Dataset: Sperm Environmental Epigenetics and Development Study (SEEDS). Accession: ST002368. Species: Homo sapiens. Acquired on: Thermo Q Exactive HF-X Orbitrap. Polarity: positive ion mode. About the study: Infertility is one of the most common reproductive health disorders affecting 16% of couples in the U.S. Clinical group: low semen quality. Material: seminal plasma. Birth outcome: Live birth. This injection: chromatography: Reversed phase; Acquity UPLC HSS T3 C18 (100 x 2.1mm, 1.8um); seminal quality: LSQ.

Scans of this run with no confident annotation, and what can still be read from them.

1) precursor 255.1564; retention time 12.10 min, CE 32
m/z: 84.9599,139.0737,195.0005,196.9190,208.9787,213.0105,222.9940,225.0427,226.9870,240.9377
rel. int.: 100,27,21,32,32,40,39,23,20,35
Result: No annotation. The spectrum may be mixed.

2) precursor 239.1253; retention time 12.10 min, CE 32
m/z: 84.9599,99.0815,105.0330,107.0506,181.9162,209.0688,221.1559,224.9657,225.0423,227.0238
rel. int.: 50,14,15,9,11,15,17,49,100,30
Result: Likely siloxane background ion. The spectrum may be mixed.

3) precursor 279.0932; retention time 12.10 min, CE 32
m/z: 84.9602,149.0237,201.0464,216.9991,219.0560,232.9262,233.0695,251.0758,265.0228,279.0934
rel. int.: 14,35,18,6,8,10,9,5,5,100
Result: The ion is C18H16OP+. The spectrum may be mixed.

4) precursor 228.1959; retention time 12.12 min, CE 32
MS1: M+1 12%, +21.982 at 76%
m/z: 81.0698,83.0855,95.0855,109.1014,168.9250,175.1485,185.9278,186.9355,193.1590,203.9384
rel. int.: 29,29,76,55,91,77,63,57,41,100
annotation: C6H9+,C6H11+,C7H11+,C8H13+,-,C13H19+,-,-,C13H21O+,-
Result: The ion is C13H26NO2+.

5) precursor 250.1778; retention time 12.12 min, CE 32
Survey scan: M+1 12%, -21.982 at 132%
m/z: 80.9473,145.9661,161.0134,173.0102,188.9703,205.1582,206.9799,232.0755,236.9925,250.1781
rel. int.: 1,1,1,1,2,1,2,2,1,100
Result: The ion is C13H25NNaO2+. Another ion of the same compound would help confirm this.

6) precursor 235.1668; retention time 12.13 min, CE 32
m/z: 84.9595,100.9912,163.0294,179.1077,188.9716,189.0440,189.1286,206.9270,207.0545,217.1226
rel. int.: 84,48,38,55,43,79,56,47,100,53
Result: No confident match or formula. The spectrum may be mixed.

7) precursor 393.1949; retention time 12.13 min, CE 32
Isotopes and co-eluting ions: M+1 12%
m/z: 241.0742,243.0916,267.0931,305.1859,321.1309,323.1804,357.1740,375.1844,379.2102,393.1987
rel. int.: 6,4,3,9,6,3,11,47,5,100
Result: Precursor loses H2O to 375.1844, 2 H2O to 357.1740.

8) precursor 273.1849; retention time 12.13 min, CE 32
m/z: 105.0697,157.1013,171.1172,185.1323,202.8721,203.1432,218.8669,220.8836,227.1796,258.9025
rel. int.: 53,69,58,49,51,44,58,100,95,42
annotation: C8H9+,C12H13+,C13H15+,C14H17+,-,C14H19O+,-,-,C17H23+,-
Result: The ion is C18H25O2+. The spectrum may be mixed.

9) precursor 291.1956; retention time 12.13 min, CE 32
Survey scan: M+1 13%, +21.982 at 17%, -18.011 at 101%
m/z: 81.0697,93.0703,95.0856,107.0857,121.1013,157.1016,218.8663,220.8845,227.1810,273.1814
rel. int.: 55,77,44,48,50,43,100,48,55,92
annotation: C6H9+,C7H9+,C7H11+,C8H11+,C9H13+,C12H13+,-,-,-,-
Result: The ion is C18H27O3+.

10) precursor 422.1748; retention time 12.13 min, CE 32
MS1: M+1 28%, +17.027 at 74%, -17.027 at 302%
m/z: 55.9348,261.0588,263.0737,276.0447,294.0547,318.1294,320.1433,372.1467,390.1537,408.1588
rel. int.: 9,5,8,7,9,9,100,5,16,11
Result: Probably not a sample metabolite as such: iron adduct ion, FeC16H35N4O3Cl+.

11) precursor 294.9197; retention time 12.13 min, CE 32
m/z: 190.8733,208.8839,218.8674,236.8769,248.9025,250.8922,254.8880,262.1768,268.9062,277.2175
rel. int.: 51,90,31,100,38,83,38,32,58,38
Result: Likely inorganic or metal-containing ion. The spectrum may be mixed.

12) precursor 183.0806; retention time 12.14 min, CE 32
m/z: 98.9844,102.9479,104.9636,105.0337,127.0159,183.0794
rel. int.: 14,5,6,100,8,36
annotation: -,-,-,C7H5O+,-,C13H11O+ precursor
Result: [M+H]+ of C13H10O; best candidate, uncertain: Benzophenone, O=C(c1ccccc1)c1ccccc1. The spectrum may be mixed.
Chance of each structure for C13H10O [M+H]+: Benzophenone, O=C(c1ccccc1)c1ccccc1: 54%; 1-phenylhepta-2,4-diyn-1-one, CCC#CC#CC(=O)c1ccccc1: 8%; something else: 38%

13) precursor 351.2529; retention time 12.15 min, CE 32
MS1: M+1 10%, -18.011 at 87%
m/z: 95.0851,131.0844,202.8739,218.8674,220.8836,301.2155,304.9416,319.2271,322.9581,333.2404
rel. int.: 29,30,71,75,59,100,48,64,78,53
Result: The ion is C21H35O4+.

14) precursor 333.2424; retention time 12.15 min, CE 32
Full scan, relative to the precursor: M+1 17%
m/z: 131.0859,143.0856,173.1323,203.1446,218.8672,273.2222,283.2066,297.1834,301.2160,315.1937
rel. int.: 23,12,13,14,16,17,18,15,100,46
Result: Precursor loses CH4O to 301.2160, C2H4O2 to 273.2222. Small ions: 173.1323 C13H17+, 143.0856 C11H11+, 131.0859 C10H11+.

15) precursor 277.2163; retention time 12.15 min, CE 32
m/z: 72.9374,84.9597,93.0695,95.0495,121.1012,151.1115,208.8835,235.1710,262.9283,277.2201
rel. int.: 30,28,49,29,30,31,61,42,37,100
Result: Small ions: 151.1115 C10H15O+, 121.1012 C9H13+, 95.0495 C6H7O+, 93.0695 C7H9+. The spectrum may be mixed.

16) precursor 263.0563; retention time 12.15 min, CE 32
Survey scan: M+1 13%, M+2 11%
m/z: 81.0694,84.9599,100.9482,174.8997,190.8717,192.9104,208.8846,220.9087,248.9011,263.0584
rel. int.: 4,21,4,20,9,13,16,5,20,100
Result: Likely inorganic or metal-containing ion.

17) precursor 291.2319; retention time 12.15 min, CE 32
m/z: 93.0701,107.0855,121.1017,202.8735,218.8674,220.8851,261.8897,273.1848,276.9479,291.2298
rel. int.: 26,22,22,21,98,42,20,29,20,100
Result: Small ions: 121.1017 C9H13+, 107.0855 C8H11+, 93.0701 C7H9+. The spectrum may be mixed.

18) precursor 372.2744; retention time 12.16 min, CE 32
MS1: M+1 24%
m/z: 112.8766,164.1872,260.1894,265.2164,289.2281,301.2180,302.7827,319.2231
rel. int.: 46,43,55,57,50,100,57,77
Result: Tentative composition C20H38NO5+.

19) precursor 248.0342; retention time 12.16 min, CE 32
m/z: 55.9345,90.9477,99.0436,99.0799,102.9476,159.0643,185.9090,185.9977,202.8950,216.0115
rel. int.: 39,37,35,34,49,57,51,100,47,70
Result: Likely inorganic or metal-containing ion. The spectrum may be mixed.

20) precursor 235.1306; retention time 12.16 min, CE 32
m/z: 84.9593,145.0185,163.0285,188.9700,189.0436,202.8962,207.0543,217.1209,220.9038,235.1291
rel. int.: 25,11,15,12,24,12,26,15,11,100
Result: Precursor loses H2O to 217.1209. The spectrum may be mixed.

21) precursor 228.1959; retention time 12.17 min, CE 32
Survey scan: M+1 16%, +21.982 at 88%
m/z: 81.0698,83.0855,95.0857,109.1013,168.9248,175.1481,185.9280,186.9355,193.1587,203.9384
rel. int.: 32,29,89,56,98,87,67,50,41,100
annotation: C6H9+,C6H11+,C7H11+,C8H13+,-,C13H19+,-,-,C13H21O+,-
Result: The ion is C13H26NO2+.

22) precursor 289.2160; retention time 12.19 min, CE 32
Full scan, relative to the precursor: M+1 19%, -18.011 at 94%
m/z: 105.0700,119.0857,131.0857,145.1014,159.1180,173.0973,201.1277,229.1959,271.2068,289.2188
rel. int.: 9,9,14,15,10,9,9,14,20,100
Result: Precursor loses H2O to 271.2068, C2H4O2 to 229.1959. Candidate ion formulas, none certain: C19H29O2+ (score 0.93, explains 68%). If C19H29O2+: fragment formulas: 271.2068 C19H27O+, 229.1959 C17H25+, 201.1277 C14H17O+, 145.1014 C11H13+, 131.0857 C10H11+, 119.0857 C9H11+, 105.0700 C8H9+.

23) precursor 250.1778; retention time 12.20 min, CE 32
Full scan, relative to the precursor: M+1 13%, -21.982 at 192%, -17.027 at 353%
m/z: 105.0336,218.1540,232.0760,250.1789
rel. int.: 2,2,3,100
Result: The ion is C13H25NNaO2+. Another ion of the same compound would help confirm this.

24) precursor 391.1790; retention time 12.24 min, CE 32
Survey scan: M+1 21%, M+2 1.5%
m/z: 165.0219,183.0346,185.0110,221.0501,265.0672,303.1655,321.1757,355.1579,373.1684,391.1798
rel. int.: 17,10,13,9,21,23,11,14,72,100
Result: Likely metal adduct ion.

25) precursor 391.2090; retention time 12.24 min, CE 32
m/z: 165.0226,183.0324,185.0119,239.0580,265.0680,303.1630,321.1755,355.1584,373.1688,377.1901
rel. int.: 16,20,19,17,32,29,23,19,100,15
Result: Tentative composition C20H32NaO6+. A better scan would help confirm this. Some main peaks are unassigned, so the spectrum may be mixed. The spectrum may be mixed.

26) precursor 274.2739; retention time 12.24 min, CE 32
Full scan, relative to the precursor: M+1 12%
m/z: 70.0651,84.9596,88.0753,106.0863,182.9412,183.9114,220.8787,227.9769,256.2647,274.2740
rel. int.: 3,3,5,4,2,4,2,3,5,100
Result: [M+H]+ of C16H35NO2; a weak lead is Lauryldiethanolamine, CCCCCCCCCCCCN(CCO)CCO or something close to it.

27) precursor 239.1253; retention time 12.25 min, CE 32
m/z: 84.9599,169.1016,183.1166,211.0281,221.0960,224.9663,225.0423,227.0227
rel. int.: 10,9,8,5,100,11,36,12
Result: Likely siloxane background ion. A better scan would help confirm this. The spectrum may be mixed.

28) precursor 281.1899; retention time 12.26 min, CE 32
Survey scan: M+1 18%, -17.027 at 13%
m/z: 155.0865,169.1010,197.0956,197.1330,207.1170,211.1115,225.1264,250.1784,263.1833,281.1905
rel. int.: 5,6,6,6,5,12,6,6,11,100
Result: The ion is C20H25O+. A better scan would help confirm this.

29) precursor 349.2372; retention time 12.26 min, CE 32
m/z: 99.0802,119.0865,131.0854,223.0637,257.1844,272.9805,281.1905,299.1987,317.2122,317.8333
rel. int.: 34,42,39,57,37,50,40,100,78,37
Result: The ion is C21H33O4+. A better scan would help confirm this. The spectrum may be mixed.

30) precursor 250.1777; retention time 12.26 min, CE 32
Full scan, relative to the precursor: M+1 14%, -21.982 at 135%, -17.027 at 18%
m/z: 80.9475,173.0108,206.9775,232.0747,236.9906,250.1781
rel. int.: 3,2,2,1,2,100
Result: The ion is C13H25NNaO2+. Another ion of the same compound would help confirm this.

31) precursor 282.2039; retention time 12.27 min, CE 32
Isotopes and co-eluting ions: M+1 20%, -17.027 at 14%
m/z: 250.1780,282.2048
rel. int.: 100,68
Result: Precursor loses CH4O to 250.1780. Candidate ion formulas, none certain: C14H29NNaO3+ (score 0.10, explains 74%).

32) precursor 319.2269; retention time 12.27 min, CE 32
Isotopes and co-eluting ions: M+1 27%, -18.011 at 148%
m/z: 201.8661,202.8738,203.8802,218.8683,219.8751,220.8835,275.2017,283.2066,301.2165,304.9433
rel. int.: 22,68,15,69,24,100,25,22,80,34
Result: Precursor loses H2O to 301.2165, 2 H2O to 283.2066.

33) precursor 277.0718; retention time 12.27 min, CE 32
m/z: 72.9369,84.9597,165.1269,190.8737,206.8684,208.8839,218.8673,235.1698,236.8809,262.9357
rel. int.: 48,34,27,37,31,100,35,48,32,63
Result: Likely inorganic or metal-containing ion. The spectrum may be mixed.

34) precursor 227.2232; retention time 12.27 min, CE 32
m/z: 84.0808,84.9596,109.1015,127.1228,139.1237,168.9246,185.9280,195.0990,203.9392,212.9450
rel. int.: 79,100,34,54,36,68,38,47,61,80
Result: Tentative composition C12H27N4+. The call may need more than this one scan. Some main peaks are unassigned, so the spectrum may be mixed. The spectrum may be mixed.
